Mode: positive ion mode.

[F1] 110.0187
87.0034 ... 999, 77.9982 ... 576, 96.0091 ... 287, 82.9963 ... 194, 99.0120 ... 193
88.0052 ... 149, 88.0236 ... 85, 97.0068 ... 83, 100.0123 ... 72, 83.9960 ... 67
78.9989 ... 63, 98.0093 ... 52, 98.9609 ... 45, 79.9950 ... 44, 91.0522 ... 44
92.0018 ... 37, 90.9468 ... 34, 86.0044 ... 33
Likely magnesium adduct ion: MgC2H7O2Na+. Estimated probability 0.81. Retention 346 s.

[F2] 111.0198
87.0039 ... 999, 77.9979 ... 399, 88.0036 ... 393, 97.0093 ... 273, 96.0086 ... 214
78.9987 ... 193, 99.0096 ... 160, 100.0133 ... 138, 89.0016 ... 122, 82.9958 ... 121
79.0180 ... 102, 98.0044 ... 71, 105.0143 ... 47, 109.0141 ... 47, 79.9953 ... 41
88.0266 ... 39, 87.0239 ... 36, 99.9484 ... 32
By mass alone: 96.0086 C4H2NO2+. No confident formula. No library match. Retention 353 s.

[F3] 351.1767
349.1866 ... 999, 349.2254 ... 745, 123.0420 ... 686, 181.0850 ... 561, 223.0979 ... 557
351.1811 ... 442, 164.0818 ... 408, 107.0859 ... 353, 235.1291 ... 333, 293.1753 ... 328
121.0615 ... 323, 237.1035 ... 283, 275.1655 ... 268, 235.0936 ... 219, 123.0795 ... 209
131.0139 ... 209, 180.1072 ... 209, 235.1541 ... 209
Best ion formula, uncertain: C17H28NaO6+. The call may need more than this one scan. Retention 520 s.

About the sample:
Organism or sample type: Eggerthella lenta
Mass spectrometer: maXis
Preparation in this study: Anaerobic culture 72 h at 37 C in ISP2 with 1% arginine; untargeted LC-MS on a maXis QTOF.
Medium: ISP2 with 1% arginine
Time: 72 h
Setting: anaerobic, 37 C
Method: maXis
Strain: DSM15644
Dataset: UCSF E lenta cultures of 30 isolates
MassIVE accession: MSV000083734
